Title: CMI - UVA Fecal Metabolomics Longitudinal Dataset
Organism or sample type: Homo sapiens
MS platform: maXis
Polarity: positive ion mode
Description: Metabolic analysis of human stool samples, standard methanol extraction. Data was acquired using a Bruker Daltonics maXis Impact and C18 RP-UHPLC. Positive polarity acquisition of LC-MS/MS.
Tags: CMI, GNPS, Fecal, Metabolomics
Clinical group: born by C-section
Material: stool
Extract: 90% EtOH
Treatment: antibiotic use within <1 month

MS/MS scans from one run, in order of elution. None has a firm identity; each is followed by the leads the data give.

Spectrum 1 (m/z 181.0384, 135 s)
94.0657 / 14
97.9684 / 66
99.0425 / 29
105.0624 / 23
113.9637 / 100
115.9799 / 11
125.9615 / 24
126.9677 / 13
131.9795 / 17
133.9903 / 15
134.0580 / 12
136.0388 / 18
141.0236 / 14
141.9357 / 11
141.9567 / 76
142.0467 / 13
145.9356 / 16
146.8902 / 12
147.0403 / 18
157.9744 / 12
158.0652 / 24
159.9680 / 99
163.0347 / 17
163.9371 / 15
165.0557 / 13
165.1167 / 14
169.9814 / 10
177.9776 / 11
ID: Reads as inorganic or metal-containing ion. This scan alone may not settle the call. Confidence 0.78.

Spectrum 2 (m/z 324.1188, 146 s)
84.0783 / 3
96.0444 / 3
99.0411 / 3
100.9948 / 4
105.0326 / 3
107.0414 / 3
121.0625 / 12 "C6H7N3+•"
130.9995 / 5
132.9596 / 3
142.9811 / 3
149.0569 / 23
150.0636 / 11
151.0631 / 3
158.9559 / 4
161.0632 / 3
162.0581 / 3
180.1049 / 4
182.0892 / 3
192.0770 / 100 "C9H10N3O2+"
193.0797 / 9
202.0837 / 3
225.1552 / 4
262.9845 / 3
282.0822 / 3
288.1725 / 3
295.0203 / 5
304.1459 / 6
316.8965 / 4
ID: Ion formula probably C14H18N3O6+. Confidence 0.68.

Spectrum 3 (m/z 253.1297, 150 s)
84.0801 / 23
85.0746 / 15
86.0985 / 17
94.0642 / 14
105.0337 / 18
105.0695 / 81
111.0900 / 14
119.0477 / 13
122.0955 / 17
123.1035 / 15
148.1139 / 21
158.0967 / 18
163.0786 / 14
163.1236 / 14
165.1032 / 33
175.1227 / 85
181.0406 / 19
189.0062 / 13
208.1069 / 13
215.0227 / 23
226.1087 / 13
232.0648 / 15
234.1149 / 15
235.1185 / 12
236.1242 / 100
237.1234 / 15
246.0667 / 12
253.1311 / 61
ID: Precursor loses H2O to 235.1185, CH3NO to 208.1069. By mass alone: 105.0695 C8H9+, 84.0801 C5H10N+.

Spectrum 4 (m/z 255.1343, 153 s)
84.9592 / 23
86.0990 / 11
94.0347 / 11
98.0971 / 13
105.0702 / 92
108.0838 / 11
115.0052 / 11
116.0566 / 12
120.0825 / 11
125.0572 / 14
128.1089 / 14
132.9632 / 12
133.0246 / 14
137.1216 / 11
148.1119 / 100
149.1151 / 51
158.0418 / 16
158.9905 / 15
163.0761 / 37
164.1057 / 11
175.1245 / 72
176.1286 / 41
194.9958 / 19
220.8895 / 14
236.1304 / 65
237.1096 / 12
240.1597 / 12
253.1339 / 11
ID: Ion formula probably C12H19N2O4+. This scan alone may not settle the call.

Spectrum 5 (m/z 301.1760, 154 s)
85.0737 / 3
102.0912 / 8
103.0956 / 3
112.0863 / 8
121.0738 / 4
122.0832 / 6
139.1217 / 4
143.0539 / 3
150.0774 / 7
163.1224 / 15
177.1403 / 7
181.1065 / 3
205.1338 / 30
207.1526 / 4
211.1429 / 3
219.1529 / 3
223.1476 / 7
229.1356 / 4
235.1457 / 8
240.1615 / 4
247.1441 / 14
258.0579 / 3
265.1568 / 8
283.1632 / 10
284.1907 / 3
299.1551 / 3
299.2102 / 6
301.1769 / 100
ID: Ion formula probably C14H25N2O5+.

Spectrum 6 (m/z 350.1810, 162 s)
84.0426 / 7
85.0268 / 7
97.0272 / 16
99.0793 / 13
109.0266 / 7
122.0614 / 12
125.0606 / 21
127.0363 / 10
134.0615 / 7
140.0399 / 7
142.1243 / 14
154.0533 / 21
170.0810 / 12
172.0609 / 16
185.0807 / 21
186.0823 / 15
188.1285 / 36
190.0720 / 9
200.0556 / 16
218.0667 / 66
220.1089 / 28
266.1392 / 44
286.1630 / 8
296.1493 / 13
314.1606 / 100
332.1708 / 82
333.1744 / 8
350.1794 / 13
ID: Ion formula probably C15H28NO8+.

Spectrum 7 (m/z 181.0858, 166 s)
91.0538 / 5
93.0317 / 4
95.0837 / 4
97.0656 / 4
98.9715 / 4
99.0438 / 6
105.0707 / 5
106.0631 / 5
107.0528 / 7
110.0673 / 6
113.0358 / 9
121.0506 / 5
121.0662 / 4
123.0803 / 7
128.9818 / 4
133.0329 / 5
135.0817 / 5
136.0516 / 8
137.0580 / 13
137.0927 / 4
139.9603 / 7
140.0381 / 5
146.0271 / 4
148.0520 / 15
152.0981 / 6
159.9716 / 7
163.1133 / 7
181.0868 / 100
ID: C10H13O3+; most likely C10H12O3 as [M+H]+. No structure assigned.

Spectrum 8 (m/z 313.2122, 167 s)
77.0380 / 6 "C6H5+"
81.0687 / 4 "C6H9+"
105.0320 / 27
116.0727 / 4
137.1082 / 5
147.0417 / 4
149.0602 / 99 "C9H9O2+"
150.0607 / 7
165.1326 / 5
167.1432 / 4 "C11H19O+"
174.1140 / 4
177.1381 / 34 "C11H17N2+"
191.1540 / 4
207.1500 / 4
219.1470 / 11
221.1633 / 14 "C13H21N2O+ loss of C3H8O3"
232.1190 / 4
237.1604 / 4
249.1596 / 18 "C14H21N2O2+ loss of C2H8O2"
250.1616 / 6
267.1698 / 4 "C14H23N2O3+ loss of C2H6O"
279.1696 / 4 "C15H23N2O3+ loss of CH6O"
293.1865 / 4
294.1794 / 6
295.2061 / 4
311.1547 / 5
311.2052 / 15
313.2121 / 100
ID: Ion formula probably C16H29N2O4+. Confidence 0.89.
